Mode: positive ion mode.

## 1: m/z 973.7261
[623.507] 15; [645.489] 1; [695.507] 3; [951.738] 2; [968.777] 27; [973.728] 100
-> The ion is C63H98NaO6+. Elutes at 10.0 min.

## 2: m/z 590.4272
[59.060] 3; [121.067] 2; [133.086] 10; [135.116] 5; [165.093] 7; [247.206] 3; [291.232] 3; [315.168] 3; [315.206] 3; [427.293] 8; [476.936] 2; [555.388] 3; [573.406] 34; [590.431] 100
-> Small ions: 133.086 C6H13O3+, 59.060 C2H7N2+. Often a marker: 133.086 (polyethylene glycol unit); isomers are possible. Elutes at 10.0 min.

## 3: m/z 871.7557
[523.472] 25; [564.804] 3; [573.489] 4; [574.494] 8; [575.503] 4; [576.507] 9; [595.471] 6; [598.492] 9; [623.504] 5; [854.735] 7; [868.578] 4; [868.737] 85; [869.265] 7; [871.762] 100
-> Tentative composition C55H100NO6+. The selected precursor is its M+1 isotope peak. Elutes at 10.0 min.

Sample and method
Species: Mus musculus
This injection: genotype: Abca1/Abcg1 double knockout, rod specific; material: retinal tissue; time: 1 year old
Study: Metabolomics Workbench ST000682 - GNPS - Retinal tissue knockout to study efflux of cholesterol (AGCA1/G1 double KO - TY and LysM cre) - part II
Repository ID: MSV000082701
